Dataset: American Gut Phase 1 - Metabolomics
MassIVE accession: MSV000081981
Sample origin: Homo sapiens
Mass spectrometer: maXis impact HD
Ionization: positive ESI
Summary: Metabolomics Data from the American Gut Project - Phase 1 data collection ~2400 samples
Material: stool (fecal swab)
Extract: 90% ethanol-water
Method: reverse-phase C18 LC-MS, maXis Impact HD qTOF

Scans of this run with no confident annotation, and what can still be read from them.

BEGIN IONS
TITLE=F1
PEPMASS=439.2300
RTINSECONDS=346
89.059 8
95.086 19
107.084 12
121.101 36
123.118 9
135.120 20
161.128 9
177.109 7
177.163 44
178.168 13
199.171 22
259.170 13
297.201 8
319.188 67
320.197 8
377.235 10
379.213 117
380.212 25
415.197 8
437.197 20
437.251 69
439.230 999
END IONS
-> Tentative composition C21H36NaO8+. A better scan would help confirm this.

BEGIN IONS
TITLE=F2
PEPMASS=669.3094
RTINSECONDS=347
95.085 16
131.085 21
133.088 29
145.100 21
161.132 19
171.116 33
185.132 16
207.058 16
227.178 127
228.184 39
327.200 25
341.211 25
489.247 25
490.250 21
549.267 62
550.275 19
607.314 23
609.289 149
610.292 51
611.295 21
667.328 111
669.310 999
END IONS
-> Tentative composition C31H50NaO14+.

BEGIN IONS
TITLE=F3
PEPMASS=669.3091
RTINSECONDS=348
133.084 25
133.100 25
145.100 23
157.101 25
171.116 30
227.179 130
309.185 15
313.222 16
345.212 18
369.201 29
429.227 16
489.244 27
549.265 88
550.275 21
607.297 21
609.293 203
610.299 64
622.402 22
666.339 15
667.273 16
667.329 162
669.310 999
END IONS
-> Tentative composition C31H50NaO14+. A better scan would help confirm this.

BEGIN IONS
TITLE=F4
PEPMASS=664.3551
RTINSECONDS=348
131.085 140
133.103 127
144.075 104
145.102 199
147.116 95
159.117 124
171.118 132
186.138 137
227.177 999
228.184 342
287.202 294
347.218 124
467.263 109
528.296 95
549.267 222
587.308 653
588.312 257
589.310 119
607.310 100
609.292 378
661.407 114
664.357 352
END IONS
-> Tentative composition C31H54NO14+. This ion alone may not settle the call.

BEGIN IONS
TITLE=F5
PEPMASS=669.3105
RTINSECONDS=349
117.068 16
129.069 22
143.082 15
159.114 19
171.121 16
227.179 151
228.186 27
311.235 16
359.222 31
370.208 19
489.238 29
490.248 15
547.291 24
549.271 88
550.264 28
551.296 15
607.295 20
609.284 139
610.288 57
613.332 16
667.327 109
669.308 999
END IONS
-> Tentative composition C31H50NaO14+.

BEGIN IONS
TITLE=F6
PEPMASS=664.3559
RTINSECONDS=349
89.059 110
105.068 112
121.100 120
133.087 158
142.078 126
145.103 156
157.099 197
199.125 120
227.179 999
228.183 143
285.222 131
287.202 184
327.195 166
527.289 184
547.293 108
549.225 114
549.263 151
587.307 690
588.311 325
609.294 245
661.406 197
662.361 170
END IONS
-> Tentative composition C31H54NO14+. This ion alone may not settle the call.

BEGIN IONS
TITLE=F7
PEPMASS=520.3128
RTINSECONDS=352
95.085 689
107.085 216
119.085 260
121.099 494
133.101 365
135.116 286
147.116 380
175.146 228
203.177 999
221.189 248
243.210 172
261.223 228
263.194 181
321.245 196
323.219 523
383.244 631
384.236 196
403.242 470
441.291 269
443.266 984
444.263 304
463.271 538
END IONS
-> Ion formula C25H46NO10+; adduct and structure open. A better scan would help confirm this.

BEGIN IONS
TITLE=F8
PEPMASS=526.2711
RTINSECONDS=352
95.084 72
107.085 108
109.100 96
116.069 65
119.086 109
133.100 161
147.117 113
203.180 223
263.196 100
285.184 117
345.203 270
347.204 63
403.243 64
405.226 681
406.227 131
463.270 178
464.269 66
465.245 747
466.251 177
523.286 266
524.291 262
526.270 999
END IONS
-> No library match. No confident formula. Low-mass fragments fit 107.085 C8H11+.

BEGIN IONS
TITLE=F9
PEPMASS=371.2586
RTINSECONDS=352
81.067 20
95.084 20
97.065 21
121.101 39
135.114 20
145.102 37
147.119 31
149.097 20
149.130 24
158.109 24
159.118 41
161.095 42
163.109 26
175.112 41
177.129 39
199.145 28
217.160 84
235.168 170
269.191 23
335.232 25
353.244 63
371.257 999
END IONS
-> Ion formula C24H35O3+; adduct and structure open. A better scan would help confirm this.

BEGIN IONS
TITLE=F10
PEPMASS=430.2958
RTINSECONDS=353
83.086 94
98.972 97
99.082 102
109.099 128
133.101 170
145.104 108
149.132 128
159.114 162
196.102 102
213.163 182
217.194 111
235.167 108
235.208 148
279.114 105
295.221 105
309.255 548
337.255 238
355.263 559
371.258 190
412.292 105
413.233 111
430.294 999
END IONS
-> Tentative composition C26H40NO4+.

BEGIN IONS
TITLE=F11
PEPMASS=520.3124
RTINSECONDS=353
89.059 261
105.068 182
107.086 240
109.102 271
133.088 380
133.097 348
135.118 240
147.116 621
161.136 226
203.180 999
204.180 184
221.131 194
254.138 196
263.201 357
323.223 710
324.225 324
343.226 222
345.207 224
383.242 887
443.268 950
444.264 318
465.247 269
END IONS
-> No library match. No confident formula. Low-mass fragments fit 133.097 C5H13N2O2+.

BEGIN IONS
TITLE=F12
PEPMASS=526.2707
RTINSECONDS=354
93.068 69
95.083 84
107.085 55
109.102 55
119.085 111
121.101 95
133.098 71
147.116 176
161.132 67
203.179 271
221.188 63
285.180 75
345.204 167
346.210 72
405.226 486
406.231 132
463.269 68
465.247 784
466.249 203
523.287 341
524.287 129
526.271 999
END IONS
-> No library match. No confident formula. Low-mass fragments fit 161.132 C12H17+, 147.116 C11H15+, 121.101 C9H13+, 119.085 C9H11+.

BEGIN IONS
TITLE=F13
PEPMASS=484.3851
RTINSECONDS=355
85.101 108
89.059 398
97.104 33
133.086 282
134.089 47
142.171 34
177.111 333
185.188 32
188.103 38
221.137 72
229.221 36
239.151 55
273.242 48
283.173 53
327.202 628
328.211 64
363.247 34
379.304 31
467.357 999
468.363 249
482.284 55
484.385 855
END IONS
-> Tentatively CCCCCCCCCCOCCOCCOCCOCCOCCOCCOCCO or a related isomer (C24H50O8, [M+NH4]+). Likely class: Organooxygen compounds. Estimated probability 0.57.
Structure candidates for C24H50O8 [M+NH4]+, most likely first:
- CCCCCCCCCCOCCOCCOCCOCCOCCOCCOCCO 0.57
- CC(C)CCCCCCCOCCOCCOCCOCCOCCOCCOCCO 0.06
- none of these 0.37
Peak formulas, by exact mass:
- m/z 484.385 precursor
- m/z 467.357 C24H51O8+ (loss of NH3)
- m/z 221.137 C10H21O5+
- m/z 177.111 C8H17O4+
- m/z 133.086 C6H13O3+
- m/z 89.059 C4H9O2+
- m/z 85.101 C6H13+

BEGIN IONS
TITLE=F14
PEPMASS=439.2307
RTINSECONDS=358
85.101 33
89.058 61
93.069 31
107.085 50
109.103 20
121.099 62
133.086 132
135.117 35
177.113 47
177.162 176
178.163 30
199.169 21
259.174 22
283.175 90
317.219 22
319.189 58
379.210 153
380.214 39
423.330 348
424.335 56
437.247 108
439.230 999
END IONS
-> Likely formula C21H36O8 ([M+Na]+, ion C21H36NaO8+).

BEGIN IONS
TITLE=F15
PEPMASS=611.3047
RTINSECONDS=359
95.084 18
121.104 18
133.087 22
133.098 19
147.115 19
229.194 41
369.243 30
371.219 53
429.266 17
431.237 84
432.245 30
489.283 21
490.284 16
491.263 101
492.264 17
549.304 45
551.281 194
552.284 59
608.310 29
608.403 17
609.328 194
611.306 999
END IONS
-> Tentative composition C29H48NaO12+. A better scan would help confirm this. Estimated probability 0.82.
Peak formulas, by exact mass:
- m/z 611.306 precursor
- m/z 551.281 C27H44NaO10+ (loss of C2H4O2)
- m/z 549.304 C28H46NaO9+ (loss of CH2O3)
- m/z 491.263 C27H39O8+ (loss of C2H9NaO4)
- m/z 371.219 C21H32NaO4+
- m/z 229.194 C17H25+
- m/z 133.087 C6H13O3+

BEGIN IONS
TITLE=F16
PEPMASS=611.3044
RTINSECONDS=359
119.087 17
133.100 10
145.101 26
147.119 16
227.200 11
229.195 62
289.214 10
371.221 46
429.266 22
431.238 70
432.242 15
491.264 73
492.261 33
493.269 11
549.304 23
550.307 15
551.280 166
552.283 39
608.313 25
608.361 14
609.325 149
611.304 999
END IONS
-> Tentative composition C29H48NaO12+. A better scan would help confirm this.

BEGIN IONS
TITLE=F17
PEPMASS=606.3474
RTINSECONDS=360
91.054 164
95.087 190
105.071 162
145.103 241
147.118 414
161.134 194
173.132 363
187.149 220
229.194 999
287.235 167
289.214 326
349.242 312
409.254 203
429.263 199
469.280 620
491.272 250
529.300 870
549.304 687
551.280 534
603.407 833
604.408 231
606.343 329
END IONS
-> Tentative composition C29H52NO12+. A better scan would help confirm this.

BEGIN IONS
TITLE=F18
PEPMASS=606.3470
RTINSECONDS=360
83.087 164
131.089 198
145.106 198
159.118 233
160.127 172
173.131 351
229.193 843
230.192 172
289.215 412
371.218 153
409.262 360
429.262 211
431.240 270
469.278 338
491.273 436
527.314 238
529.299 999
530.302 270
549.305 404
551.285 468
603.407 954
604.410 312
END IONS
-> Tentative composition C29H52NO12+. A better scan would help confirm this.

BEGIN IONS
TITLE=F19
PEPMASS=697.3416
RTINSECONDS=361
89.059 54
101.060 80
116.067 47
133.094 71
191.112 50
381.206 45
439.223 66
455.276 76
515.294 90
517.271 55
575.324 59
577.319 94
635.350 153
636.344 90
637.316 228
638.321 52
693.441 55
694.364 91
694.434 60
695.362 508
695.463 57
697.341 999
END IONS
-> Tentative composition C33H54NaO14+. A better scan would help confirm this.

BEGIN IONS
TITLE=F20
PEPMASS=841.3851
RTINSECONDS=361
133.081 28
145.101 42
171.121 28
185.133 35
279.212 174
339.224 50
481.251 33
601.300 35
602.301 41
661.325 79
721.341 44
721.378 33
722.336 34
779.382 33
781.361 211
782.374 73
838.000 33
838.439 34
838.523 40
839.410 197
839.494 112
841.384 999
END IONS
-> Tentative composition C39H62NaO18+. This ion alone may not settle the call.

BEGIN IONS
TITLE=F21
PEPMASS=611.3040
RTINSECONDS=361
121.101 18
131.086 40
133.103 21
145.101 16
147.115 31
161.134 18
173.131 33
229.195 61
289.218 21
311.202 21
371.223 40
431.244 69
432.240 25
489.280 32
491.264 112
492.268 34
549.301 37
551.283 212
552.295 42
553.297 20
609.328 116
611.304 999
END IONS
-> Tentative composition C29H48NaO12+. A better scan would help confirm this.

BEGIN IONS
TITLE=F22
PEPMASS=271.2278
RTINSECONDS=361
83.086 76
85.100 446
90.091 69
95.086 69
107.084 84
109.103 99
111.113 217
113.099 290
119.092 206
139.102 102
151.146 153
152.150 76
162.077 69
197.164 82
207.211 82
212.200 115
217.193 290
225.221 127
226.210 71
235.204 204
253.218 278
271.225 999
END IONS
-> Tentative composition C16H31O3+. A better scan would help confirm this.
